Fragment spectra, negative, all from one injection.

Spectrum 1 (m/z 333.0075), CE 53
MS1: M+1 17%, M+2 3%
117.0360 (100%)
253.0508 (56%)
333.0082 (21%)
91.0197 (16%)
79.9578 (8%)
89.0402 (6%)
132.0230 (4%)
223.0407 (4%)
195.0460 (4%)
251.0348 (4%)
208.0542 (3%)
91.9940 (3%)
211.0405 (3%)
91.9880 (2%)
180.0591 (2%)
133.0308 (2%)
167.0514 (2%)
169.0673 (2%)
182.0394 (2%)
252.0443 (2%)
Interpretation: Likely formula C15H10O7S ([M-H]-, ion C15H9O7S-). RT 3.3 min.

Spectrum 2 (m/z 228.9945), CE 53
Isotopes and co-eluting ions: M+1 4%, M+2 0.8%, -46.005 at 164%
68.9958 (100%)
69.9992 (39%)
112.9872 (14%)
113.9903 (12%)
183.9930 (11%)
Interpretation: Ion formula C4H3F6O4-; adduct and structure open. Likely class: Organooxygen compounds. A better scan would help confirm this. Estimated probability 0.97. RT 3.5 min.
Fragment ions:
68.9958 = CF3-

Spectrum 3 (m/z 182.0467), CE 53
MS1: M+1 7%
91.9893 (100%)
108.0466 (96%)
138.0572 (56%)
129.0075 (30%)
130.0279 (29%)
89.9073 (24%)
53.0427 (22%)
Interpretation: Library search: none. No confident formula. Losses from the precursor: CO2 to 138.0572, C2H2O3 to 108.0466. RT 3.1 min.

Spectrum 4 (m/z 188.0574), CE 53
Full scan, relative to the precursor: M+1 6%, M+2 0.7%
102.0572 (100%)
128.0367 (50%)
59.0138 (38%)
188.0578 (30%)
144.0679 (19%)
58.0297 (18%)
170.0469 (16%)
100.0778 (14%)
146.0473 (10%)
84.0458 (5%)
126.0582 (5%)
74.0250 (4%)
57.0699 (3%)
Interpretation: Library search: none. No confident formula. Losses from the precursor: CO2 to 144.0679, C2H4O2 to 128.0367, C3H2O3 to 102.0572, C5H7NO3 to 59.0138. By mass alone: 146.0473 C6H4N5-, 59.0138 C2H3O2-, 58.0297 C2H4NO-. RT 3.4 min.

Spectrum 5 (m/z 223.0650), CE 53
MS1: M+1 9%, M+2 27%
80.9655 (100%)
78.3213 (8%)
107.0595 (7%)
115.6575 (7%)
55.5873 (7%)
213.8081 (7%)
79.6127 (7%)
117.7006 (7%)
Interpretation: Likely formula C8H16O5S ([M-H]-, ion C8H15O5S-). A better scan would help confirm this. Estimated probability 0.76. RT 3.3 min.
Fragment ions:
80.9655 = HO3S-

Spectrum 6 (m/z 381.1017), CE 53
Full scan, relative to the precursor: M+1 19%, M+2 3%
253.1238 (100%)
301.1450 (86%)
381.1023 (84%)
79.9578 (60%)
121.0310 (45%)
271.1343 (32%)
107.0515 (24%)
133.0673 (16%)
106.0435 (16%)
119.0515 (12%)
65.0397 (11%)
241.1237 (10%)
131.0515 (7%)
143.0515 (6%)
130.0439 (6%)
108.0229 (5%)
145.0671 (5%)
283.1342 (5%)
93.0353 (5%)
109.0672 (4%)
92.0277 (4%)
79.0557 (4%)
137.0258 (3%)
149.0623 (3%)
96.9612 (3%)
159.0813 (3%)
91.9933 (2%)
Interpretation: Tentatively Enterodiol sulfate, O=S(=O)(O)Oc1cccc(CC(CO)C(CO)Cc2cccc(O)c2)c1 (C18H22O7S, [M-H]-). Likely class: Dibenzylbutane lignans. Estimated probability 0.54. RT 3.4 min.
Fragment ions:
65.0397 = C5H5-
93.0353 = C6H5O-
241.1237 = C16H17O2-
253.1238 = C17H17O2-
271.1343 = C17H19O3-
283.1342 = C18H19O3- loss of H2O4S
301.1450 = C18H21O4- loss of SO3
381.1023 = C18H21O7S- (precursor)
Ranked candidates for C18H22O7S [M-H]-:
Enterodiol sulfate, O=S(=O)(O)Oc1cccc(CC(CO)C(CO)Cc2cccc(O)c2)c1 54%
other 46%

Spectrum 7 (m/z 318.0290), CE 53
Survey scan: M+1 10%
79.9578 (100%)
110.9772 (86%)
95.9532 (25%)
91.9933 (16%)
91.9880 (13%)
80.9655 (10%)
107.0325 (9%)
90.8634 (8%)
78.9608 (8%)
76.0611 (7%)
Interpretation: Likely inorganic or metal-containing ion. Estimated probability 0.80. RT 3.0 min.

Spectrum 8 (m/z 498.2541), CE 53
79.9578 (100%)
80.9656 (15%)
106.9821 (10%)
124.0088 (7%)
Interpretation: Likely formula C25H41NO7S ([M-H]-, ion C25H40NO7S-). Estimated probability 0.72. The spectrum may be mixed. RT 3.4 min.
Fragment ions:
80.9656 = HO3S-
Ranked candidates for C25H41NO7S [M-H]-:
CC(CC(=O)NCCS(=O)(=O)O)C1CCC2C3C(=O)CC4CC(O)CCC4(C)C3CC(O)C12C (in silico) 12%
other 88%

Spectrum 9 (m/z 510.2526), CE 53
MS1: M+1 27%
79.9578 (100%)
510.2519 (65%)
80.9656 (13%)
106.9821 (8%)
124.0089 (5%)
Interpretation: Ion formula probably C26H40NO7S-. Likely class: Steroids and steroid derivatives. Estimated probability 0.68. RT 3.3 min.
Fragment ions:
80.9656 = HO3S-
510.2519 = C26H40NO7S- (precursor)

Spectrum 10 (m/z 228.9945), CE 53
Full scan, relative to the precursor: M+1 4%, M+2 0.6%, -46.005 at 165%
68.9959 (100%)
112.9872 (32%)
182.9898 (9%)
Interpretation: Ion formula C4H3F6O4-; adduct and structure open. Likely class: Organooxygen compounds. Estimated probability 0.99. RT 3.1 min.
Fragment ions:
68.9959 = CF3-
182.9898 = C3HF6O2- loss of CH2O2

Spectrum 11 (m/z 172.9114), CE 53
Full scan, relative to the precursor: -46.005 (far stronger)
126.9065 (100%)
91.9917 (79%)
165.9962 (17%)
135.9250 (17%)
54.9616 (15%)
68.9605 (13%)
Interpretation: Likely inorganic or metal-containing ion. Estimated probability 0.65. RT 3.2 min.

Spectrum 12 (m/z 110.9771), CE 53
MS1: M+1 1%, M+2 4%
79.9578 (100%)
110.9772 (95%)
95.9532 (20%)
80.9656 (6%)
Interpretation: Likely inorganic or metal-containing ion. Estimated probability 0.80. RT 3.3 min.

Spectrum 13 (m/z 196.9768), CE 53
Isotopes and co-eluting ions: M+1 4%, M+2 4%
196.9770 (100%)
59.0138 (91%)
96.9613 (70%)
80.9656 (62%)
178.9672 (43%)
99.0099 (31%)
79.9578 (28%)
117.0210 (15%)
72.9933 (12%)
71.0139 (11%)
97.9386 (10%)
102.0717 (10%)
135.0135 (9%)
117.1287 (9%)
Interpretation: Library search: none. No confident formula. Losses from the precursor: H2O to 178.9672, SO3 to 117.0210. By mass alone: 72.9933 C2HO3-, 71.0139 C3H3O2-, 59.0138 C2H3O2-. RT 3.2 min.

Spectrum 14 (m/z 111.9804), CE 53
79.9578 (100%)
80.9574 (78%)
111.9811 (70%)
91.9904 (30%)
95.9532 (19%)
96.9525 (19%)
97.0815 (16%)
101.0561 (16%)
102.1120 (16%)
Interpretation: Likely inorganic or metal-containing ion. Estimated probability 0.80. The spectrum may be mixed. RT 3.2 min.

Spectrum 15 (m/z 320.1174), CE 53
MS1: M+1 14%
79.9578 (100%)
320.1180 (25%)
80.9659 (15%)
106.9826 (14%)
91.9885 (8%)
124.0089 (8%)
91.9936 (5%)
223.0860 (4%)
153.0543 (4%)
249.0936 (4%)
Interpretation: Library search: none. Ranked ion formulas (unconfirmed): C13H22NO6S- 0.18. RT 3.4 min.

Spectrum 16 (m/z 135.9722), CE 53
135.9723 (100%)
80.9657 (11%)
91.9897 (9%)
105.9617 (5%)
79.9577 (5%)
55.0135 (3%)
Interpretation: Likely inorganic or metal-containing ion. A better scan would help confirm this. Estimated probability 0.78. RT 3.3 min.

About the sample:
Sample origin: Mus musculus
Mass spectrometer: Thermo Q Exactive Orbitrap
Preparation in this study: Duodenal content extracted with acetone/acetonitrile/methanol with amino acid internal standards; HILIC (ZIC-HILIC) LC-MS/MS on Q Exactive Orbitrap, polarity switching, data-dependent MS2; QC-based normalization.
Run details: treatment: vehicle (saline); time: 4 h after injection; material: duodenum intestinal content; chromatography: HILIC; Merck SeQuant ZIC-HILIC (150 x 2.1 mm, 5 µm); sample source: Intestinal content
Title: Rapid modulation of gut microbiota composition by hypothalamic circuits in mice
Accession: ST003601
